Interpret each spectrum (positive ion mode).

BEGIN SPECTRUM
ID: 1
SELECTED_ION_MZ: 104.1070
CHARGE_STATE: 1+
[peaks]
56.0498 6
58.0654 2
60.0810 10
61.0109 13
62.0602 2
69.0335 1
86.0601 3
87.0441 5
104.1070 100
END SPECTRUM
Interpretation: Ion formula C5H14NO+; adduct and structure open. Retention time: 72 s.

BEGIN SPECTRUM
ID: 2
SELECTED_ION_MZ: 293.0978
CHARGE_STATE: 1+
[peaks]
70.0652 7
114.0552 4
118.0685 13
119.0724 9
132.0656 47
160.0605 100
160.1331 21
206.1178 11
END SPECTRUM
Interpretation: Likely EDTA, O=C(O)CN(CCN(CC(=O)O)CC(=O)O)CC(=O)O (C10H16N2O8, [M+H]+). Likely class: Carboxylic acids and derivatives. (p = 0.90). Retention time: 73 s.
Candidates for C10H16N2O8 [M+H]+, with the chance of each: EDTA, O=C(O)CN(CCN(CC(=O)O)CC(=O)O)CC(=O)O, p=0.90; something else, p=0.10
Annotated peaks: m/z 160.0605 C6H10NO4+ from *CCN(CC(=O)O)CC(=O)O; m/z 132.0656 C5H10NO3+; m/z 114.0552 C5H8NO2+; m/z 70.0652 C4H8N+

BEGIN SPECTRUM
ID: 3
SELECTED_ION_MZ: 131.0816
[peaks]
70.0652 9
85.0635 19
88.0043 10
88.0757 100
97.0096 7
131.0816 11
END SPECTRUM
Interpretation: Likely morpholine-4-carboxamide, NC(=O)N1CCOCC1 (C5H10N2O2, [M+H]+). Likely class: Oxazinanes. (p = 0.72). Retention time: 85 s.
Candidates for C5H10N2O2 [M+H]+, with the chance of each: morpholine-4-carboxamide, NC(=O)N1CCOCC1, p=0.72; 4-(hydroxymethyl)-5-methylimidazolidin-2-one, CC1NC(=O)NC1CO, p=0.03; something else, p=0.25
Annotated peaks: m/z 131.0816 C5H11N2O2+ (precursor); m/z 88.0757 C4H10NO+ (HNCO lost); m/z 70.0652 C4H8N+ (CH3NO2 lost)

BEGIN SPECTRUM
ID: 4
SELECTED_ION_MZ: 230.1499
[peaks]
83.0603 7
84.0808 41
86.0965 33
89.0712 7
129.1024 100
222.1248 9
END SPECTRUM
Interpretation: Tentative composition C10H20N3O3+. (p = 0.65). Retention time: 111 s.
Annotated peaks: m/z 129.1024 C6H13N2O+; m/z 89.0712 C3H9N2O+; m/z 86.0965 C5H12N+; m/z 84.0808 C5H10N+; m/z 83.0603 C4H7N2+

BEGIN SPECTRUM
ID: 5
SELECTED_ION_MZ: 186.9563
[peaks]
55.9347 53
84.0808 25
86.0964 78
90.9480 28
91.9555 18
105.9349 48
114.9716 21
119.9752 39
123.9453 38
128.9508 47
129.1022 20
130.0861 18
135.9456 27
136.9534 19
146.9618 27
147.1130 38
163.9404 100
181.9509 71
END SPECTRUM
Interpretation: Reads as inorganic or metal-containing ion. (p = 0.80). Retention time: 128 s.

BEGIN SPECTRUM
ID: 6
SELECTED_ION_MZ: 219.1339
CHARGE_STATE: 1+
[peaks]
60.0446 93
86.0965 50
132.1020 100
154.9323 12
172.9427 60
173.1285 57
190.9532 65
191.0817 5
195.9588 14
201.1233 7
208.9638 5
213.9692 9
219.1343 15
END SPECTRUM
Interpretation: [M+H]+ of C9H18N2O4; a weak lead is Serylleucine, CC(C)CC(NC(=O)C(N)CO)C(=O)O or something close to it. Likely class: Carboxylic acids and derivatives. (p = 0.62). Retention time: 145 s.
Candidates for C9H18N2O4 [M+H]+, with the chance of each: Serylleucine, CC(C)CC(NC(=O)C(N)CO)C(=O)O, p=0.62; Ser-Ile, CCC(C)C(NC(=O)C(N)CO)C(=O)O, p=0.05; something else, p=0.33
Annotated peaks: m/z 219.1343 C9H19N2O4+ (precursor); m/z 201.1233 C9H17N2O3+ (H2O lost); m/z 173.1285 C8H17N2O2+ (CH2O2 lost); m/z 132.1020 C6H14NO2+ (C3H5NO2 lost); m/z 86.0965 C5H12N+; m/z 60.0446 C2H6NO+

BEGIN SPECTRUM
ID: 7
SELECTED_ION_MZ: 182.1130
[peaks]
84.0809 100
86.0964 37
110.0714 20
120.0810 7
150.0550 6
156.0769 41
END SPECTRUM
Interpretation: Unknown. Retention time: 179 s.

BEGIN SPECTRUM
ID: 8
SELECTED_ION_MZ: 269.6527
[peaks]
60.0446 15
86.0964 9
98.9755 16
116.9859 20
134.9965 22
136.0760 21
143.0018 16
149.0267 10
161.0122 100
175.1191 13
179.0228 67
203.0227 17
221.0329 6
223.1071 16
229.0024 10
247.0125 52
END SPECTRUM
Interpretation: Fragments with one fitting formula: 60.0446 C2H6NO+. Retention time: 180 s.

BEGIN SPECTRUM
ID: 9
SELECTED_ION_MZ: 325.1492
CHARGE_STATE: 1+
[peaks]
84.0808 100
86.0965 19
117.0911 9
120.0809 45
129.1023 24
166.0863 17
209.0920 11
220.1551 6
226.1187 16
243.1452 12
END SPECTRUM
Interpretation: Fragments with one fitting formula: 166.0863 C9H12NO2+, 129.1023 C6H13N2O+, 120.0809 C8H10N+, 117.0911 C6H13O2+, 86.0965 C5H12N+, 84.0808 C5H10N+. Retention time: 191 s.

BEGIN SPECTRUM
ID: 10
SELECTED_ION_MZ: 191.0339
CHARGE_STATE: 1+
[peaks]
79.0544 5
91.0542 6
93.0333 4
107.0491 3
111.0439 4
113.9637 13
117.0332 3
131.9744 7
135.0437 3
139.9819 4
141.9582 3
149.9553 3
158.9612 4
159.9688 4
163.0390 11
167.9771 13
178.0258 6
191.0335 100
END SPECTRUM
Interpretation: Likely formula C10H6O4 ([M+H]+, ion C10H7O4+). Retention time: 199 s.

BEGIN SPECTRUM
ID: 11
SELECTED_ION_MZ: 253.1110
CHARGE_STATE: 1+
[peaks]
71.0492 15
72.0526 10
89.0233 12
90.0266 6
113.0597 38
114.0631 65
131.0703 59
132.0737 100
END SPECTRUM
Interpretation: Ion formula C9H18NO7+; adduct and structure open. What was isolated is the M+1 isotope of that ion. Retention time: 213 s.

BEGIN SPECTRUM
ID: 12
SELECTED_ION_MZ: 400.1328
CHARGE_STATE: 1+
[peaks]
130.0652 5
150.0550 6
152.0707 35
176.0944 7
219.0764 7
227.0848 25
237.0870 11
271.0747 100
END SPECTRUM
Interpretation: Ranked ion formulas (unconfirmed): C20H22N3O4S+, score 0.81. If right, neutral C20H21N3O4S, [M+H]+. Assuming C20H22N3O4S+: fragment formulas: 237.0870 C11H13N2O4+, 219.0764 C11H11N2O3+, 152.0707 C8H10NO2+, 150.0550 C8H8NO2+, 130.0652 C9H8N+. Retention time: 245 s.

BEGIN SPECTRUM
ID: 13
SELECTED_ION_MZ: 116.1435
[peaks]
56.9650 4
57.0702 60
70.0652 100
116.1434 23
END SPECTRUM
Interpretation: Tentative composition C7H18N+. Retention time: 269 s.

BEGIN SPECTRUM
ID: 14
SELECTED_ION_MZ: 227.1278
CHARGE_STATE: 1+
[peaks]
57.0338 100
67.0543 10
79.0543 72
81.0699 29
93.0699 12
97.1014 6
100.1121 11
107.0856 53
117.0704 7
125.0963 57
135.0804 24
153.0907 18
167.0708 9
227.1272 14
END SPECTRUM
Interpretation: Likely formula C12H18O4 ([M+H]+, ion C12H19O4+). (p = 0.86). Retention time: 273 s.
Annotated peaks: m/z 227.1272 C12H19O4+ (precursor); m/z 167.0708 C9H11O3+ (C3H8O lost); m/z 153.0907 C9H13O2+ (C3H6O2 lost); m/z 135.0804 C9H11O+ (C3H8O3 lost); m/z 125.0963 C8H13O+; m/z 117.0704 C9H9+; m/z 107.0856 C8H11+; m/z 97.1014 C7H13+; m/z 93.0699 C7H9+; m/z 81.0699 C6H9+; m/z 79.0543 C6H7+; m/z 67.0543 C5H7+; m/z 57.0338 C3H5O+

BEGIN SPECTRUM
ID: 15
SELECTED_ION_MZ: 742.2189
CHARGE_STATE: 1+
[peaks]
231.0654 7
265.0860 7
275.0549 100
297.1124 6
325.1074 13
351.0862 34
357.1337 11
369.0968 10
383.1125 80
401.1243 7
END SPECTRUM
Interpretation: Tentative composition C32H40NO19+. (p = 0.75). Retention time: 277 s.
Annotated peaks: m/z 401.1243 C21H21O8+; m/z 383.1125 C21H19O7+; m/z 369.0968 C20H17O7+; m/z 357.1337 C20H21O6+; m/z 351.0862 C20H15O6+; m/z 325.1074 C19H17O5+; m/z 297.1124 C18H17O4+; m/z 275.0549 C14H11O6+; m/z 265.0860 C17H13O3+; m/z 231.0654 C13H11O4+

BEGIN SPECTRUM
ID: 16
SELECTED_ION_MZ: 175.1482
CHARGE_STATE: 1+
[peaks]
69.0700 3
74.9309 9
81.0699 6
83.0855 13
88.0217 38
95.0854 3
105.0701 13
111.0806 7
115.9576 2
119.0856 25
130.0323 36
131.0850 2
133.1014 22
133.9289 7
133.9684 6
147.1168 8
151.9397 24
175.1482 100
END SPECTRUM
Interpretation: Ion formula C13H19+; adduct and structure open. This scan alone may not settle the call. Retention time: 301 s.

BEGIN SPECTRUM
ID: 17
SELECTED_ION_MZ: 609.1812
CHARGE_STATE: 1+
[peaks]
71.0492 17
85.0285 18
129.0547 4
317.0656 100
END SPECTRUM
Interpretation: [M+H]+ of C28H32O15; a weak lead is Calendoflaside, COc1cc(-c2oc3cc(O)cc(O)c3c(=O)c2OC2OC(C)C(O)C(O)C2OC2OC(C)C(O)C(O)C2O)ccc1O or something close to it. Likely class: Flavonoids. (p = 0.53). Retention time: 308 s.
Candidates for C28H32O15 [M+H]+, with the chance of each: Calendoflaside, COc1cc(-c2oc3cc(O)cc(O)c3c(=O)c2OC2OC(C)C(O)C(O)C2OC2OC(C)C(O)C(O)C2O)ccc1O, p=0.10; something else, p=0.90
Annotated peaks: m/z 317.0656 C16H13O7+; m/z 129.0547 C6H9O3+; m/z 85.0285 C4H5O2+; m/z 71.0492 C4H7O+

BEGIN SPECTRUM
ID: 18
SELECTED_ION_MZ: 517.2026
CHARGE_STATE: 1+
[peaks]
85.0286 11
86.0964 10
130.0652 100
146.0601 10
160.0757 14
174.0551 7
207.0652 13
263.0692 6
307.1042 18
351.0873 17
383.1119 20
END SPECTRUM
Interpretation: Fragments with one fitting formula: 130.0652 C9H8N+, 86.0964 C5H12N+, 85.0286 C4H5O2+. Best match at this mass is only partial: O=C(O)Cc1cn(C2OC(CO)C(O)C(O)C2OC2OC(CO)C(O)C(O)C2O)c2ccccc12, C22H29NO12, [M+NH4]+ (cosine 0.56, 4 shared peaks). Retention time: 315 s.

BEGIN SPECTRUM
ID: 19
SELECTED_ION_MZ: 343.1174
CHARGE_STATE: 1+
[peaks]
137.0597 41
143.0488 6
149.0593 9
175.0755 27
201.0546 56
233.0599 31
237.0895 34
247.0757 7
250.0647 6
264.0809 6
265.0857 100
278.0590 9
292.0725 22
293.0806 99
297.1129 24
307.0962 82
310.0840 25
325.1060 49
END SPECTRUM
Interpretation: [M+H]+ of C19H18O6; a weak lead is Decarboxylated 8,5'-diferulic acid, COc1cc(C=Cc2cc(C=CC(=O)O)cc(OC)c2O)ccc1O or something close to it. (p = 0.56). Retention time: 316 s.
Candidates for C19H18O6 [M+H]+, with the chance of each: Decarboxylated 8,5'-diferulic acid, COc1cc(C=Cc2cc(C=CC(=O)O)cc(OC)c2O)ccc1O, p=0.07; COc1cc(C=Cc2cc(O)c(OC)cc2C=CC(=O)O)ccc1O, p=0.07; something else, p=0.86
Annotated peaks: m/z 310.0840 C18H14O5+•; m/z 307.0962 C19H15O4+ (2 H2O lost); m/z 297.1129 C18H17O4+ (CH2O2 lost); m/z 293.0806 C18H13O4+ (CH6O2 lost); m/z 292.0725 C18H12O4+•; m/z 265.0857 C17H13O3+ (C2H6O3 lost); m/z 247.0757 C17H11O2+ (C2H8O4 lost); m/z 233.0599 C16H9O2+; m/z 201.0546 C12H9O3+; m/z 175.0755 C11H11O2+; m/z 149.0593 C9H9O2+; m/z 143.0488 C10H7O+; m/z 137.0597 C8H9O2+

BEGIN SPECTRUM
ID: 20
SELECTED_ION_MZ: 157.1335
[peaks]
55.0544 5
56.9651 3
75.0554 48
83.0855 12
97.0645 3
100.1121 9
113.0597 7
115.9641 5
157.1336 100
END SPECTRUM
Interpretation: Tentatively 1-cyclohexyl-3-methylurea, CNC(=O)NC1CCCCC1 (C8H16N2O, [M+H]+). (p = 0.59). Retention time: 318 s.
Candidates for C8H16N2O [M+H]+, with the chance of each: 1-cyclohexyl-3-methylurea, CNC(=O)NC1CCCCC1, p=0.59; something else, p=0.41
Annotated peaks: m/z 157.1336 C8H17N2O+ (precursor); m/z 100.1121 C6H14N+ (C2H3NO lost); m/z 97.0645 C6H9O+ (C2H8N2 lost); m/z 83.0855 C6H11+ (C2H6N2O lost); m/z 75.0554 C2H7N2O+ (C6H10 lost); m/z 55.0544 C4H7+

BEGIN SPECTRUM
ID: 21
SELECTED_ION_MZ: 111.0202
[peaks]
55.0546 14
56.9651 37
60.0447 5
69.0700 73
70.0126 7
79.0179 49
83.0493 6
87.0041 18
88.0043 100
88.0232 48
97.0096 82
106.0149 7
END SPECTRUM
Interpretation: Unknown. Retention time: 342 s.

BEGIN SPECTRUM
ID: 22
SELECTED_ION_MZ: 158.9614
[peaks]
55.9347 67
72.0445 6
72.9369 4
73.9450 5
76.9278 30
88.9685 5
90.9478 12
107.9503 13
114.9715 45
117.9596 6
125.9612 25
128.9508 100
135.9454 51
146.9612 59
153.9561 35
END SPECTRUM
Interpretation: Reads as inorganic or metal-containing ion. (p = 0.80). Retention time: 343 s.

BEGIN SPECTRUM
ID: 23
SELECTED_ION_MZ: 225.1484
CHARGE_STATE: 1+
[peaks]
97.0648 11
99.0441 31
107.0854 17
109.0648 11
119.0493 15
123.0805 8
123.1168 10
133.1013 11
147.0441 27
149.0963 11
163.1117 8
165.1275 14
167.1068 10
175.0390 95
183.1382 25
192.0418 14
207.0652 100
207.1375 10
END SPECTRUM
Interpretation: Ion formula C13H21O3+; adduct and structure open. Some main peaks are unassigned, so the spectrum may be mixed. Retention time: 351 s.

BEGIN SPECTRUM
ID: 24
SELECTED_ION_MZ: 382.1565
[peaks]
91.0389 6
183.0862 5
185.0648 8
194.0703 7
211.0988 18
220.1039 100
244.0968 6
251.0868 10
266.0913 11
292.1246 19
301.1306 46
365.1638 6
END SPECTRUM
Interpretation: Precursor loses C6H10O5 to 220.1039. Fragments with one fitting formula: 91.0389 C3H7O3+. Retention time: 364 s.

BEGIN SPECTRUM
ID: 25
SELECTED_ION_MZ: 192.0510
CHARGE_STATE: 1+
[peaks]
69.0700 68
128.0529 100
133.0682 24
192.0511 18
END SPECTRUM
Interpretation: Likely 1-isothiocyanato-5-(methylsulfinyl)pentane, C[S+]([O-])CCCCCN=C=S (C7H13NOS2, [M+H]+). (p = 0.75). Retention time: 387 s.
Candidates for C7H13NOS2 [M+H]+, with the chance of each: 1-isothiocyanato-5-(methylsulfinyl)pentane, C[S+]([O-])CCCCCN=C=S, p=0.75; something else, p=0.25
Annotated peaks: m/z 192.0511 C7H14NOS2+ (precursor); m/z 133.0682 C6H13OS+ from *CCCCC[S+](C)[O-]; m/z 128.0529 C6H10NS+ from *CCCCCN=C=S; m/z 69.0700 C5H9+

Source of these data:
Sample origin: Arabidopsis thaliana
MS platform: Q Exactive
This injection: genotype: tt4-2 mutant expressing kava CHS
Study: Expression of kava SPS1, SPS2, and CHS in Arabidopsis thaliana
